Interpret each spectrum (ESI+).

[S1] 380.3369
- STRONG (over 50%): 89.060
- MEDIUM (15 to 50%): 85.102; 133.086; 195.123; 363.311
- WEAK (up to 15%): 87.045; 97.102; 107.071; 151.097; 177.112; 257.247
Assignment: Likely 3,6,9,12-Tetraoxatetracosan-1-ol, CCCCCCCCCCCCOCCOCCOCCOCCO or a close isomer (C20H42O5, [M+NH4]+). Class: Organooxygen compounds. (p = 0.83). tR 676 s.
Peaks: 363.311 = C20H43O5+; 195.123 = C8H19O5+; 151.097 = C6H15O4+; 107.071 = C4H11O3+; 85.102 = C6H13+
Chance of each structure for C20H42O5 [M+NH4]+: 3,6,9,12-Tetraoxatetracosan-1-ol, CCCCCCCCCCCCOCCOCCOCCOCCO: 83%; 2-[2-[2-[2-(3-methylundecoxy)ethoxy]ethoxy]ethoxy]ethanol, CCCCCCCCC(C)CCOCCOCCOCCOCCO: 6%; not listed: 11%

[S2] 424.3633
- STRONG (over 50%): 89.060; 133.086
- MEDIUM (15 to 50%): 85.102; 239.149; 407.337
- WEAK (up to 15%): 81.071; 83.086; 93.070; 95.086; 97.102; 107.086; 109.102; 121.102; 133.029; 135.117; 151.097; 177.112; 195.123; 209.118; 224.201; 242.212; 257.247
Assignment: Likely Laureth-5, CCCCCCCCCCCCOCCOCCOCCOCCOCCO or a close isomer (C22H46O6, [M+NH4]+). Class: Organooxygen compounds. (p = 0.80). tR 676 s.
Peaks: 407.337 = C22H47O6+; 239.149 = C10H23O6+; 224.201 = C14H26NO+; 151.097 = C6H15O4+; 109.102 = C8H13+; 85.102 = C6H13+
Chance of each structure for C22H46O6 [M+NH4]+: Laureth-5, CCCCCCCCCCCCOCCOCCOCCOCCOCCO: 80%; not listed: 20%

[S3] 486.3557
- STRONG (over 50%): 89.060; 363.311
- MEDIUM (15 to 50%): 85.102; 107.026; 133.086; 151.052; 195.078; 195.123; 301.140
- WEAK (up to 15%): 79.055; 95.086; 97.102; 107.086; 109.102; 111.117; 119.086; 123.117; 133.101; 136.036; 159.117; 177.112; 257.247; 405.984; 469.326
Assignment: Tentatively CCCCCCCCCCCCOCCOCCOCCOCCOCCOCCCl or a related isomer (C24H49ClO6, [M+NH4]+). Class: Organooxygen compounds. A better scan would help confirm this. (p = 0.57). tR 677 s.
Peaks: 363.311 = C20H43O5+; 257.247 = C16H33O2+; 195.123 = C8H19O5+; 195.078 = C8H16ClO3+; 159.117 = C12H15+; 151.052 = C6H12ClO2+; 123.117 = C9H15+; 119.086 = C9H11+; 111.117 = C8H15+; 109.102 = C8H13+; 107.086 = C8H11+; 107.026 = C4H8ClO+; 97.102 = C7H13+; 95.086 = C7H11+; 85.102 = C6H13+; 79.055 = C6H7+
Chance of each structure for C24H49ClO6 [M+NH4]+: CCCCCCCCCCCCOCCOCCOCCOCCOCCOCCCl: 57%; not listed: 43%

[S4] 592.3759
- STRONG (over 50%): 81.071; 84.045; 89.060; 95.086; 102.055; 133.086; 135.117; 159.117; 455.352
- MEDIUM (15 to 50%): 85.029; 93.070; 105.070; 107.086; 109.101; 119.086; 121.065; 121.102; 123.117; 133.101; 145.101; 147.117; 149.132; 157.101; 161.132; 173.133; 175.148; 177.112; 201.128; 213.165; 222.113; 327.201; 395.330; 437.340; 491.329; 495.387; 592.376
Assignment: Small ions: 173.133 C13H17+, 159.117 C12H15+, 157.101 C12H13+, 147.117 C11H15+, 135.117 C10H15+, 123.117 C9H15+, 121.065 C8H9O+, 119.086 C9H11+, 109.101 C8H13+, 107.086 C8H11+, 105.070 C8H9+, 102.055 C4H8NO2+, 95.086 C7H11+, 93.070 C7H9+, 89.060 C4H9O2+, 85.029 C4H5O2+, 84.045 C4H6NO+, 81.071 C6H9+. No formula scored well. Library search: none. tR 678 s.

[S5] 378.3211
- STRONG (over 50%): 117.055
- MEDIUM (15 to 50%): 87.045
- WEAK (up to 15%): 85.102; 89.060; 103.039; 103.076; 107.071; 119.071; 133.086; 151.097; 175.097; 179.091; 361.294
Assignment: Tentatively methyl 2-[2-(2-tridecoxyethoxy)ethoxy]acetate, CCCCCCCCCCCCCOCCOCCOCC(=O)OC or a related isomer (C20H40O5, [M+NH4]+). (p = 0.54). tR 678 s.
Peaks: 179.091 = C7H15O5+; 151.097 = C6H15O4+; 117.055 = C5H9O3+; 107.071 = C4H11O3+; 103.076 = C5H11O2+; 87.045 = C4H7O2+; 85.102 = C6H13+
Chance of each structure for C20H40O5 [M+NH4]+: methyl 2-[2-(2-tridecoxyethoxy)ethoxy]acetate, CCCCCCCCCCCCCOCCOCCOCC(=O)OC: 54%; not listed: 46%

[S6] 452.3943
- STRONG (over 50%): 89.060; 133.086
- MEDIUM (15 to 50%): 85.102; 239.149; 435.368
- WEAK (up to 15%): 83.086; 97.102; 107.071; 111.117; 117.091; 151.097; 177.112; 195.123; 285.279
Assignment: Likely CCCCCCCCCCCCCCOCCOCCOCCOCCOCCO or a close isomer (C24H50O6, [M+NH4]+). Class: Organooxygen compounds. (p = 0.73). tR 678 s.
Peaks: 435.368 = C24H51O6+; 239.149 = C10H23O6+; 151.097 = C6H15O4+; 97.102 = C7H13+; 85.102 = C6H13+
Chance of each structure for C24H50O6 [M+NH4]+: CCCCCCCCCCCCCCOCCOCCOCCOCCOCCO: 73%; not listed: 27%

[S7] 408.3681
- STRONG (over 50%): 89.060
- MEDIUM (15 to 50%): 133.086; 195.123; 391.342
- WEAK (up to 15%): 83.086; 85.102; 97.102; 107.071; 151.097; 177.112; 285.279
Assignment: Tentatively 2-[2-[2-(2-tetradecoxyethoxy)ethoxy]ethoxy]ethanol, CCCCCCCCCCCCCCOCCOCCOCCOCCO or a related isomer (C22H46O5, [M+NH4]+). Class: Organooxygen compounds. (p = 0.69). tR 679 s.
Peaks: 391.342 = C22H47O5+; 195.123 = C8H19O5+; 151.097 = C6H15O4+; 107.071 = C4H11O3+; 85.102 = C6H13+
Chance of each structure for C22H46O5 [M+NH4]+: 2-[2-[2-(2-tetradecoxyethoxy)ethoxy]ethoxy]ethanol, CCCCCCCCCCCCCCOCCOCCOCCOCCO: 69%; not listed: 31%

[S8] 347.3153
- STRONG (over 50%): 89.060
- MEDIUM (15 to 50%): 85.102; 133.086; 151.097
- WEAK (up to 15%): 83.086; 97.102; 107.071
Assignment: Likely 2-[2-(2-tetradecoxyethoxy)ethoxy]ethanol, CCCCCCCCCCCCCCOCCOCCOCCO or a close isomer (C20H42O4, [M+H]+). Class: Organooxygen compounds. (p = 0.72). tR 679 s.
Peaks: 151.097 = C6H15O4+; 107.071 = C4H11O3+; 85.102 = C6H13+
Chance of each structure for C20H42O4 [M+H]+: 2-[2-(2-tetradecoxyethoxy)ethoxy]ethanol, CCCCCCCCCCCCCCOCCOCCOCCO: 72%; not listed: 28%

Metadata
Source given for the study: environmental samples
Acquired on: Q Exactive
Study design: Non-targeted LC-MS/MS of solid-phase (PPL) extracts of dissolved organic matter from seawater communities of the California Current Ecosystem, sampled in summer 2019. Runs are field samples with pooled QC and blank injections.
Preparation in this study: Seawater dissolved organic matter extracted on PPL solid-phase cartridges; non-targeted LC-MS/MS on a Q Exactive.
Extract: PPL solid-phase extraction
Setting: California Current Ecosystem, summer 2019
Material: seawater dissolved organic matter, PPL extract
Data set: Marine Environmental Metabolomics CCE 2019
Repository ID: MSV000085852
